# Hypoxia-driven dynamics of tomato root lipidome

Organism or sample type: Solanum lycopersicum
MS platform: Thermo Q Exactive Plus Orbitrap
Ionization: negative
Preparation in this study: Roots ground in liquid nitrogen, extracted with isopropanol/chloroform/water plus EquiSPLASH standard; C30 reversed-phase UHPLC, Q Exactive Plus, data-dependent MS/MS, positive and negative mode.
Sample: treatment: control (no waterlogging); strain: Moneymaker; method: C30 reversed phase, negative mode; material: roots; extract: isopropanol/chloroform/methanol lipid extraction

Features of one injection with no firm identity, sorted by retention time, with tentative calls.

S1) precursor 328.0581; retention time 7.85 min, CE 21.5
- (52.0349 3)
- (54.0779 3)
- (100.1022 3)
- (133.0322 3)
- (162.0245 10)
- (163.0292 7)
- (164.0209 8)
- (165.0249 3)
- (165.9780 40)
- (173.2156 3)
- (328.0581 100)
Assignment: Ion C16H14N3OS2-, likely [M-H]- of C16H15N3OS2; structure open.

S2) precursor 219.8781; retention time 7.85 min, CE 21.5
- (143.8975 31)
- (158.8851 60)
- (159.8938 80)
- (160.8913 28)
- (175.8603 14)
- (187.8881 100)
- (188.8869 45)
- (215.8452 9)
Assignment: Reads as inorganic or metal-containing ion. Estimated probability 0.80.

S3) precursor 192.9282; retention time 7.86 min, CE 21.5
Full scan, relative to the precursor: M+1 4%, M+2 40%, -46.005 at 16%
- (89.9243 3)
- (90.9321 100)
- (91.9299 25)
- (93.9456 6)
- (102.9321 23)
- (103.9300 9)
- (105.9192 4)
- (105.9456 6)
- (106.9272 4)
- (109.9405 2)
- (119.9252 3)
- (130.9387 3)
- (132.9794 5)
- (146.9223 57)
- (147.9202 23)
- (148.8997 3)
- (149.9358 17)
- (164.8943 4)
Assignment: Reads as inorganic or metal-containing ion. Estimated probability 0.80.

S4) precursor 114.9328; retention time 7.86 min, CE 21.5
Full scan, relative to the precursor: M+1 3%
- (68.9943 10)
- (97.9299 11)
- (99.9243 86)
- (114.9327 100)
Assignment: Reads as inorganic or metal-containing ion. A better scan would help confirm this. Estimated probability 0.78.

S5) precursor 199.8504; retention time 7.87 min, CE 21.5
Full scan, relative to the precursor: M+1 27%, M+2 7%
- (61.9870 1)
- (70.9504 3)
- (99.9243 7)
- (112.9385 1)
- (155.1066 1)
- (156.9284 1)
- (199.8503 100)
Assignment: Reads as inorganic or metal-containing ion. Estimated probability 0.80.

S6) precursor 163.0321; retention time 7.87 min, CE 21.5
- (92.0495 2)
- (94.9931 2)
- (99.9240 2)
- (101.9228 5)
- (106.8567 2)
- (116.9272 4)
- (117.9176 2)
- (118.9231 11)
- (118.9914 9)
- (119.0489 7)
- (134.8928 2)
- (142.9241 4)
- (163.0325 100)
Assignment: Reads as inorganic or metal-containing ion. Estimated probability 0.80.

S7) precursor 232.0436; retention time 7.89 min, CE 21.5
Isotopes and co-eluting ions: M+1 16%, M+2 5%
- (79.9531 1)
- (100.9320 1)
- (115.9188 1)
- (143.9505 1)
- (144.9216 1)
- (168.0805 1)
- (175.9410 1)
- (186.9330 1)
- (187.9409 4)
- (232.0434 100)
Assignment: Reads as inorganic or metal-containing ion. Estimated probability 0.80.

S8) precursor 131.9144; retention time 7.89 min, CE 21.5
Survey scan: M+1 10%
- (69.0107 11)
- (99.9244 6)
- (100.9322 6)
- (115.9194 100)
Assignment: Reads as inorganic or metal-containing ion. A better scan would help confirm this. Estimated probability 0.78.

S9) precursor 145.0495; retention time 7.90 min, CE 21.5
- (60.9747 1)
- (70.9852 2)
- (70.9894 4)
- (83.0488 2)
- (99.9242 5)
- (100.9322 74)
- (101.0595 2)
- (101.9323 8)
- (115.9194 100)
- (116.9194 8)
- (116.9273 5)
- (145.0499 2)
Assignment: Reads as inorganic or metal-containing ion. Estimated probability 0.80. The spectrum may be mixed.

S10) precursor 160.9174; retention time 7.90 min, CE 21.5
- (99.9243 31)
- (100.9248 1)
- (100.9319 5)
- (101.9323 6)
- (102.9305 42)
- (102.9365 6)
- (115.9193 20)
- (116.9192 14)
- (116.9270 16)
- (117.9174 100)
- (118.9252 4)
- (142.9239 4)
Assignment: Reads as inorganic or metal-containing ion. Estimated probability 0.80. The spectrum may be mixed.

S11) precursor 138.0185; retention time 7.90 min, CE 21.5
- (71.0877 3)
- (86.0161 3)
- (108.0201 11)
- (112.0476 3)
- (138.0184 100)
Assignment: Reads as inorganic or metal-containing ion. A better scan would help confirm this. Estimated probability 0.78.

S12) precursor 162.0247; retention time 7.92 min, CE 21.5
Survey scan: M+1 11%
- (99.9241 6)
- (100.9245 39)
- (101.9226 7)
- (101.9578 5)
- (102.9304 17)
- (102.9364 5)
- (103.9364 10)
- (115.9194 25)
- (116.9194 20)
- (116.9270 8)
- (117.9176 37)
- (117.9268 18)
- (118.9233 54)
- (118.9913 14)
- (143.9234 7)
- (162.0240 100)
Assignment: Reads as inorganic or metal-containing ion. Estimated probability 0.80.

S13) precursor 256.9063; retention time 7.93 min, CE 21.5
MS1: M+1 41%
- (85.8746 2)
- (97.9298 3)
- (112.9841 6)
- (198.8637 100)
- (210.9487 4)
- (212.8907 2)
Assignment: Reads as inorganic or metal-containing ion. A better scan would help confirm this. Estimated probability 0.78.

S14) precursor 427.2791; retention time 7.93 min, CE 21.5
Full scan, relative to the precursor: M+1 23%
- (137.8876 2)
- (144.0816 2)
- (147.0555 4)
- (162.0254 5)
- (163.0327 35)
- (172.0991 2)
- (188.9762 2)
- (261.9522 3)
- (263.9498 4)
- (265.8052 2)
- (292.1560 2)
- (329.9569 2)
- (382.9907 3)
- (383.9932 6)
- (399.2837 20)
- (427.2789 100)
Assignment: Precursor loses CO to 399.2837. No formula scored well. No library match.

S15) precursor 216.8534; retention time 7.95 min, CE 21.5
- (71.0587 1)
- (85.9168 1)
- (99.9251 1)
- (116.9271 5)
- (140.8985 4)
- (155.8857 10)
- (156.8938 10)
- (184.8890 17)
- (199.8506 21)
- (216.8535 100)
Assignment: Reads as inorganic or metal-containing ion. Estimated probability 0.80.

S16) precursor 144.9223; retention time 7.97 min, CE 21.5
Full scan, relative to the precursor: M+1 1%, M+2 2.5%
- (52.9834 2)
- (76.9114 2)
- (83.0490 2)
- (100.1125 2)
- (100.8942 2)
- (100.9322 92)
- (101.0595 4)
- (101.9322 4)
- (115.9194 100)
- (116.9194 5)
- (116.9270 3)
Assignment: Reads as inorganic or metal-containing ion. Estimated probability 0.80.

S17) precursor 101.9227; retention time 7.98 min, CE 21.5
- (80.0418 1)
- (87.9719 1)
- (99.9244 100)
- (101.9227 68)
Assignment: Reads as inorganic or metal-containing ion. A better scan would help confirm this. Estimated probability 0.78. The spectrum may be mixed.

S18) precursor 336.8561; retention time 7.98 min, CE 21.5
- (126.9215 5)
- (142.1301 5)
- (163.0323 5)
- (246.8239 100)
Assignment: Reads as inorganic or metal-containing ion. Estimated probability 0.65.

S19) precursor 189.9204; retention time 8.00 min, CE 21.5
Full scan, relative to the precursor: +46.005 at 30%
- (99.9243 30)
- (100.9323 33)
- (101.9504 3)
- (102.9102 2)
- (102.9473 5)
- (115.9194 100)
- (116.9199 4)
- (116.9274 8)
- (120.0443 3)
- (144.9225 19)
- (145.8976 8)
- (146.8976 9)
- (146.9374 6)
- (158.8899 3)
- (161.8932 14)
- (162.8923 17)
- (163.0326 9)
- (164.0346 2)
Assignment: Reads as inorganic or metal-containing ion. Estimated probability 0.80.

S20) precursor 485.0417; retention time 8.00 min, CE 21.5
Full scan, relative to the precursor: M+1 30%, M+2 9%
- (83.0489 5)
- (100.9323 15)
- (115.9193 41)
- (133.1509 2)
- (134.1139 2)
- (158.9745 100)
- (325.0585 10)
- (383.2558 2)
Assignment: Reads as inorganic or metal-containing ion. Estimated probability 0.80.

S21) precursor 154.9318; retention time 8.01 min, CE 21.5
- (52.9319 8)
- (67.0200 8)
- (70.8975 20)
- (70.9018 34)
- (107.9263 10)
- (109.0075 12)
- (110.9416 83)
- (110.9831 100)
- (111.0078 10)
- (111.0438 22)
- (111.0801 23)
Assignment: Reads as inorganic or metal-containing ion. Estimated probability 0.80.

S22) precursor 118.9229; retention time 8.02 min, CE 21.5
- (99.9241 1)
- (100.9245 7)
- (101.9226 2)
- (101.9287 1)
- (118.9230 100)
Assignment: Reads as inorganic or metal-containing ion. Estimated probability 0.80.

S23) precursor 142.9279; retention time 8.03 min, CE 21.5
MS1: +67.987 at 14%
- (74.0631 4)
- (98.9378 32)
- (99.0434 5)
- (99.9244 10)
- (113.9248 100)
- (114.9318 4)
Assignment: Reads as inorganic or metal-containing ion. Estimated probability 0.80.

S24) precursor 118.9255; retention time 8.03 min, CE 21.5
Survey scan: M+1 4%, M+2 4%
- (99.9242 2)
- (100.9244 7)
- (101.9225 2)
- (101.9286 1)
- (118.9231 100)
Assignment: Reads as inorganic or metal-containing ion. Estimated probability 0.80.

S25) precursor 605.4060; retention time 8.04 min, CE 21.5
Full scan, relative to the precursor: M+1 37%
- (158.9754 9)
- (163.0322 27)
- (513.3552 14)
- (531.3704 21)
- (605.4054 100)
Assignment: The ion is C35H57O8-.
